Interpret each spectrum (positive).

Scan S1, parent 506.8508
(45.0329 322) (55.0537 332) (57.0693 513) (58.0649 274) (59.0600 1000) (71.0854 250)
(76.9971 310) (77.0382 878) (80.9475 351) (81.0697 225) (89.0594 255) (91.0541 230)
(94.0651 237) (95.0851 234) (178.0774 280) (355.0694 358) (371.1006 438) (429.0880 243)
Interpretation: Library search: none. Formula: undetermined. Fragments with one fitting formula: 94.0651 C6H8N+, 91.0541 C7H7+, 89.0594 C4H9O2+, 81.0697 C6H9+, 77.0382 C6H5+, 71.0854 C5H11+, 59.0600 C2H7N2+, 58.0649 C3H8N+. Commonly read as 91.0541 (benzyl or tropylium), 89.0594 (polyethylene glycol unit), though other structures fit. It comes off at 19.9 min.

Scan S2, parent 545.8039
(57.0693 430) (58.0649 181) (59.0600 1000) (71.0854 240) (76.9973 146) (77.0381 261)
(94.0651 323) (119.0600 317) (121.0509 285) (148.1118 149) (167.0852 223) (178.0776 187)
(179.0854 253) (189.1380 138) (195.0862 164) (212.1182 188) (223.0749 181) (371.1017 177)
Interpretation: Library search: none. Formula: undetermined. Fragments with one fitting formula: 148.1118 C10H14N+, 119.0600 C7H7N2+, 94.0651 C6H8N+, 71.0854 C5H11+, 59.0600 C2H7N2+, 58.0649 C3H8N+. It comes off at 19.9 min.

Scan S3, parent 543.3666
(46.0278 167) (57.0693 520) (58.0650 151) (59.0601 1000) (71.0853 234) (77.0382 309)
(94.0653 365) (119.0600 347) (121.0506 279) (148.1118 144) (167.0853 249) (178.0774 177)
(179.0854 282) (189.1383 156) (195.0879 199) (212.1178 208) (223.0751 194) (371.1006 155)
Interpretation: Ion formula probably C33H51O6+. The call may need more than this one scan. It comes off at 19.9 min.

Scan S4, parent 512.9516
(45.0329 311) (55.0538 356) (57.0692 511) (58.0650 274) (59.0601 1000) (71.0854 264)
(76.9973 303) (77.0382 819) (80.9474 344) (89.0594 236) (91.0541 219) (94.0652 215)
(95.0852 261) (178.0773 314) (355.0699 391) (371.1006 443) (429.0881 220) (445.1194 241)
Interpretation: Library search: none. Formula: undetermined. Fragments with one fitting formula: 95.0852 C7H11+, 94.0652 C6H8N+, 91.0541 C7H7+, 89.0594 C4H9O2+, 77.0382 C6H5+, 71.0854 C5H11+, 59.0601 C2H7N2+, 58.0650 C3H8N+. Commonly read as 91.0541 (benzyl or tropylium), 89.0594 (polyethylene glycol unit), though other structures fit. It comes off at 19.9 min.

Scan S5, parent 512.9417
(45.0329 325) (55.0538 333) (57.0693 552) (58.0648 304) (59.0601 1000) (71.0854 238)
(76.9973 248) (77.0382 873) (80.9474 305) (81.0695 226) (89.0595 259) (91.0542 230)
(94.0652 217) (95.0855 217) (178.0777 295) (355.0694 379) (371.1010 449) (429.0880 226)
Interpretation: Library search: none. Formula: undetermined. Fragments with one fitting formula: 95.0855 C7H11+, 94.0652 C6H8N+, 91.0542 C7H7+, 89.0595 C4H9O2+, 81.0695 C6H9+, 77.0382 C6H5+, 71.0854 C5H11+, 59.0601 C2H7N2+, 58.0648 C3H8N+. Commonly read as 91.0542 (benzyl or tropylium), 89.0595 (polyethylene glycol unit), though other structures fit. It comes off at 19.8 min.

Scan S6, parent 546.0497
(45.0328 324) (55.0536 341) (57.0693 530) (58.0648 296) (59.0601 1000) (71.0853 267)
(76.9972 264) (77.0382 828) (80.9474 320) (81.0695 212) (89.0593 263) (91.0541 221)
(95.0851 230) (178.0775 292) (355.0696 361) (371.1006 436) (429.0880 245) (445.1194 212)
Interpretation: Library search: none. Formula: undetermined. Fragments with one fitting formula: 91.0541 C7H7+, 89.0593 C4H9O2+, 81.0695 C6H9+, 77.0382 C6H5+, 71.0853 C5H11+, 59.0601 C2H7N2+, 58.0648 C3H8N+. Commonly read as 91.0541 (benzyl or tropylium), 89.0593 (polyethylene glycol unit), though other structures fit. It comes off at 19.9 min.

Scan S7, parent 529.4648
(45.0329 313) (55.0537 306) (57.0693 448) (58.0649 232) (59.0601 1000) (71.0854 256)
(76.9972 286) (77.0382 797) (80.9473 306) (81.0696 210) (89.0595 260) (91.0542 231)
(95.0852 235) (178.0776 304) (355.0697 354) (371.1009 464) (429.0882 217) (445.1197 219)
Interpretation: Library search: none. Formula: undetermined. Fragments with one fitting formula: 95.0852 C7H11+, 91.0542 C7H7+, 89.0595 C4H9O2+, 81.0696 C6H9+, 77.0382 C6H5+, 71.0854 C5H11+, 59.0601 C2H7N2+, 58.0649 C3H8N+. Commonly read as 91.0542 (benzyl or tropylium), 89.0595 (polyethylene glycol unit), though other structures fit. It comes off at 19.9 min.

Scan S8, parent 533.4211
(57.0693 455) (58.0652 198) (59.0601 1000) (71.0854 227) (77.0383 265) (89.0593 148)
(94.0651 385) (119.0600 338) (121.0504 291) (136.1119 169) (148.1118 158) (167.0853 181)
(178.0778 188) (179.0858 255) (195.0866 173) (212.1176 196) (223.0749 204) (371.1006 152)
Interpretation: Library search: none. Formula: undetermined. Fragments with one fitting formula: 148.1118 C10H14N+, 136.1119 C9H14N+, 119.0600 C7H7N2+, 94.0651 C6H8N+, 89.0593 C4H9O2+, 77.0383 C6H5+, 71.0854 C5H11+, 59.0601 C2H7N2+, 58.0652 C3H8N+. It comes off at 19.9 min.

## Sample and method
Species named by the depositors: Water
Preparation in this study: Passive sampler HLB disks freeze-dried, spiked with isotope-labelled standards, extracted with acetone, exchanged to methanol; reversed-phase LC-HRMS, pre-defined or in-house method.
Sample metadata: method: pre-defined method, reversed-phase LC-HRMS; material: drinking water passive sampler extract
Keywords: Network
